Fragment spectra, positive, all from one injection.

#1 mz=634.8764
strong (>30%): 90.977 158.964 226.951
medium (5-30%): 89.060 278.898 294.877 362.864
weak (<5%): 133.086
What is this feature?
Likely inorganic or metal-containing ion. RT = 19.6 min

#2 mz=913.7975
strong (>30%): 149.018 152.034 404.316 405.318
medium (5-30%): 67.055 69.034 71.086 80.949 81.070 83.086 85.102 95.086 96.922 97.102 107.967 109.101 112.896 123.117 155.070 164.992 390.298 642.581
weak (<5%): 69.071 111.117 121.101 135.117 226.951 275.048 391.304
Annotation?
Fragments with one fitting formula: 109.101 C8H13+, 97.102 C7H13+, 95.086 C7H11+, 85.102 C6H13+, 83.086 C6H11+, 81.070 C6H9+, 71.086 C5H11+, 69.034 C4H5O+, 67.055 C5H7+. RT = 13.3 min

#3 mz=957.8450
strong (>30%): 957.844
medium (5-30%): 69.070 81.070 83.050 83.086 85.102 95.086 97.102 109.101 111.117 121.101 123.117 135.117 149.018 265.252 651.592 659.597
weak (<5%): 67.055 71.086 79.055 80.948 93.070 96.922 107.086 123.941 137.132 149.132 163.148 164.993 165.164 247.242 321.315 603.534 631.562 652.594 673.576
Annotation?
Fragments with one fitting formula: 165.164 C12H21+, 163.148 C12H19+, 149.132 C11H17+, 137.132 C10H17+, 135.117 C10H15+, 121.101 C9H13+, 111.117 C8H15+, 109.101 C8H13+, 107.086 C8H11+, 97.102 C7H13+, 95.086 C7H11+, 93.070 C7H9+, 85.102 C6H13+, 83.086 C6H11+, 83.050 C5H7O+, 81.070 C6H9+, 79.055 C6H7+, 71.086 C5H11+, 69.070 C5H9+, 67.055 C5H7+. RT = 12.4 min

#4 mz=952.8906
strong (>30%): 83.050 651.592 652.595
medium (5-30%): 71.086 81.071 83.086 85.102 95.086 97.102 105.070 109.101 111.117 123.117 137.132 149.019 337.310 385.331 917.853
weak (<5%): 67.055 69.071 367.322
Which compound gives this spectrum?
Best ion formula, uncertain: C59H118NO7+. RT = 12.4 min.
Annotated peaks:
  67.055 = C5H7+
  69.071 = C5H9+
  71.086 = C5H11+
  81.071 = C6H9+
  83.050 = C5H7O+
  83.086 = C6H11+
  85.102 = C6H13+
  95.086 = C7H11+
  97.102 = C7H13+
  105.070 = C8H9+
  109.101 = C8H13+
  111.117 = C8H15+
  137.132 = C10H17+
  337.310 = C22H41O2+
  367.322 = C23H43O3+
  385.331 = C23H45O4+
  651.592 = C41H79O5+
  917.853 = C59H113O6+ (loss of H2O + NH3)

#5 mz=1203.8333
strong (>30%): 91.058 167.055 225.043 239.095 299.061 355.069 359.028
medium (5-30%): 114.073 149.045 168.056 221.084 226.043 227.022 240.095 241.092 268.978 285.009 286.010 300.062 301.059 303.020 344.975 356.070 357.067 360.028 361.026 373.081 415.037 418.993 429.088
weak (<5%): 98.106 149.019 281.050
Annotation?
Likely siloxane background ion. RT = 14.0 min

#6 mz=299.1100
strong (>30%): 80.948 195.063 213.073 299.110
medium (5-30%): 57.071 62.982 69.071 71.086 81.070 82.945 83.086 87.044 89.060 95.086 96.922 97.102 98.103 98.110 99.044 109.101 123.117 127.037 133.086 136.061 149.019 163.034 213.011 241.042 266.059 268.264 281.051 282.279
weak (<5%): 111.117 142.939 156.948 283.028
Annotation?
Ion C12H20NaO7+, likely [M+Na]+ of C12H20O7; structure open. RT = 16.7 min.
Annotated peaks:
  57.071 = C4H9+
  69.071 = C5H9+
  71.086 = C5H11+
  81.070 = C6H9+
  83.086 = C6H11+
  87.044 = C4H7O2+
  89.060 = C4H9O2+
  95.086 = C7H11+
  97.102 = C7H13+
  99.044 = C5H7O2+
  109.101 = C8H13+
  111.117 = C8H15+
  127.037 = C4H8NaO3+
  133.086 = C6H13O3+
  195.063 = C8H12NaO4+
  213.073 = C8H14NaO5+ (loss of C4H6O2)
  299.110 = precursor
Chance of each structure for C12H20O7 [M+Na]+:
  15% 3R-[3R-(3R-Hydroxybutyryloxy)-butyryloxy)buteric acid, CC(O)CC(=O)OC(C)CC(=O)OC(C)CC(=O)O
  85% other

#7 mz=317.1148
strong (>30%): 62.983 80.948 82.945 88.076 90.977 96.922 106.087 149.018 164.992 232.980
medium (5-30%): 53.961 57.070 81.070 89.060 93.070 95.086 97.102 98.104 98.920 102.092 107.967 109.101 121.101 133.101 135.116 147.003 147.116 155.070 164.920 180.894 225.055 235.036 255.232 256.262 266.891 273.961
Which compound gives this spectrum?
Fragments with one fitting formula: 133.101 C10H13+, 121.101 C9H13+, 109.101 C8H13+, 106.087 C4H12NO2+, 102.092 C5H12NO+, 97.102 C7H13+, 95.086 C7H11+, 93.070 C7H9+, 89.060 C4H9O2+, 88.076 C4H10NO+, 81.070 C6H9+, 57.070 C4H9+. RT = 16.2 min

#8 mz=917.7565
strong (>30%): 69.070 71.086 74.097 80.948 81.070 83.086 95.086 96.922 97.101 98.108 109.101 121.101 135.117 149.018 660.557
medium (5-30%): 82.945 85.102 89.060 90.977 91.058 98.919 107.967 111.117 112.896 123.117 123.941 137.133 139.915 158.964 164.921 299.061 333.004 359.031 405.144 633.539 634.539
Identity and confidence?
Fragments with one fitting formula: 137.133 C10H17+, 135.117 C10H15+, 121.101 C9H13+, 111.117 C8H15+, 109.101 C8H13+, 97.101 C7H13+, 95.086 C7H11+, 89.060 C4H9O2+, 85.102 C6H13+, 83.086 C6H11+, 81.070 C6H9+, 74.097 C4H12N+, 71.086 C5H11+, 69.070 C5H9+. RT = 11.4 min

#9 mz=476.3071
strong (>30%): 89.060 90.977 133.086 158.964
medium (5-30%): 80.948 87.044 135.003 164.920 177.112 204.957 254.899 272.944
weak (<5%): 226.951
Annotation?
Best ion formula, uncertain: C20H46NO11+. Much of the strong signal is not assigned to this ion. RT = 19.6 min

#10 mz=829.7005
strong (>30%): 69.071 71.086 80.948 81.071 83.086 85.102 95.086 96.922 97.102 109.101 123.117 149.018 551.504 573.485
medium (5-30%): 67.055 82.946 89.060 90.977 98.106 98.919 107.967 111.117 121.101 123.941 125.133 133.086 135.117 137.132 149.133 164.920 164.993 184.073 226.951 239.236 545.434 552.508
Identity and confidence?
Fragments with one fitting formula: 149.133 C11H17+, 137.132 C10H17+, 135.117 C10H15+, 133.086 C6H13O3+, 125.133 C9H17+, 121.101 C9H13+, 111.117 C8H15+, 109.101 C8H13+, 97.102 C7H13+, 95.086 C7H11+, 89.060 C4H9O2+, 85.102 C6H13+, 83.086 C6H11+, 81.071 C6H9+, 71.086 C5H11+, 69.071 C5H9+, 67.055 C5H7+. Commonly read as 89.060 (polyethylene glycol unit), though other structures fit. RT = 11.9 min

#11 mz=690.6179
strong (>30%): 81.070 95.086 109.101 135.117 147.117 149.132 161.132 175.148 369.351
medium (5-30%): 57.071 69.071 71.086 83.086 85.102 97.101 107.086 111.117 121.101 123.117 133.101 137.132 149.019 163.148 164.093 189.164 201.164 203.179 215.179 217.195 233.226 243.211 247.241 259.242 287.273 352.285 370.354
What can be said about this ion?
Composition C47H80NO2+; not identified further. RT = 11.2 min.
Annotated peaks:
  57.071 = C4H9+
  69.071 = C5H9+
  71.086 = C5H11+
  81.070 = C6H9+
  83.086 = C6H11+
  85.102 = C6H13+
  95.086 = C7H11+
  97.101 = C7H13+
  107.086 = C8H11+
  109.101 = C8H13+
  111.117 = C8H15+
  121.101 = C9H13+
  133.101 = C10H13+
  135.117 = C10H15+
  137.132 = C10H17+
  147.117 = C11H15+
  149.132 = C11H17+
  161.132 = C12H17+
  163.148 = C12H19+
  175.148 = C13H19+
  189.164 = C14H21+
  201.164 = C15H21+
  203.179 = C15H23+
  217.195 = C16H25+
  243.211 = C18H27+
  259.242 = C19H31+
  287.273 = C21H35+

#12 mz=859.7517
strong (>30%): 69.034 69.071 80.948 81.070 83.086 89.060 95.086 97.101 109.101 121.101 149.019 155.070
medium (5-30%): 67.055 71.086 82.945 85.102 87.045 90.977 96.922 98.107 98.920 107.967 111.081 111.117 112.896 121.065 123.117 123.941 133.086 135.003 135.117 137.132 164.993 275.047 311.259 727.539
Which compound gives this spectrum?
Composition C53H104KO5+; not identified further. Class: Glycerolipids. This ion alone may not settle the call. RT = 12.8 min.
Annotated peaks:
  67.055 = C5H7+
  69.034 = C4H5O+
  69.071 = C5H9+
  71.086 = C5H11+
  81.070 = C6H9+
  83.086 = C6H11+
  85.102 = C6H13+
  87.045 = C4H7O2+
  95.086 = C7H11+
  97.101 = C7H13+
  109.101 = C8H13+
  111.081 = C7H11O+
  111.117 = C8H15+
  121.065 = C8H9O+
  121.101 = C9H13+
  135.117 = C10H15+
  137.132 = C10H17+
  155.070 = C8H11O3+
  311.259 = C19H35O3+

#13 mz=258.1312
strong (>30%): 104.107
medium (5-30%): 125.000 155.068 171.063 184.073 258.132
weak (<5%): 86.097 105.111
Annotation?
Fragments with one fitting formula: 104.107 C5H14NO+. Commonly read as 104.107 (choline), though other structures fit. Ranked ion formulas (unconfirmed): C10H21NNaO5+ (score 0.09, explains 81%). RT = 19.6 min

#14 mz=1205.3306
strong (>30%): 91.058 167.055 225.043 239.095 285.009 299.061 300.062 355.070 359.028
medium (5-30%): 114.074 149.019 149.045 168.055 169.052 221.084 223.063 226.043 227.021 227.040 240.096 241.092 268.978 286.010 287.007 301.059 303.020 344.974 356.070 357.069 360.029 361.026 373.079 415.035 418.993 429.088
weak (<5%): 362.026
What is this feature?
Likely siloxane background ion. RT = 14.0 min

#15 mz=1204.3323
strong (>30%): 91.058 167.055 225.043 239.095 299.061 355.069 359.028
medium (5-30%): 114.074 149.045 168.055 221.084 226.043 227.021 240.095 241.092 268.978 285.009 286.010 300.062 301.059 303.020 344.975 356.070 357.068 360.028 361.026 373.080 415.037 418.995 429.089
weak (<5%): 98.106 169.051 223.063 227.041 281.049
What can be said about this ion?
Likely siloxane background ion. RT = 14.0 min

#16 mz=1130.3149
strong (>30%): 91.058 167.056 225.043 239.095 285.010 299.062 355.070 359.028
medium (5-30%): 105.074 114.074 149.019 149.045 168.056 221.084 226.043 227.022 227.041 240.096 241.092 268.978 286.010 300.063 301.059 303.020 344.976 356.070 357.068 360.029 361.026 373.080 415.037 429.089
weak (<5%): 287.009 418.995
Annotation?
Likely siloxane background ion. RT = 13.5 min

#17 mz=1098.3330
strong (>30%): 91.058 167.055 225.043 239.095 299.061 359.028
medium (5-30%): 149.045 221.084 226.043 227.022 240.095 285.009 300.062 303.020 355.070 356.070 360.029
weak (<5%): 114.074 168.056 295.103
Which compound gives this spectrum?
Likely siloxane background ion. RT = 13.6 min

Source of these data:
Sample origin: Mus musculus
Instrument: Q Exactive Plus
Material: cells
Treatment: acetamiprid
Strain: Neuro-2a
Project: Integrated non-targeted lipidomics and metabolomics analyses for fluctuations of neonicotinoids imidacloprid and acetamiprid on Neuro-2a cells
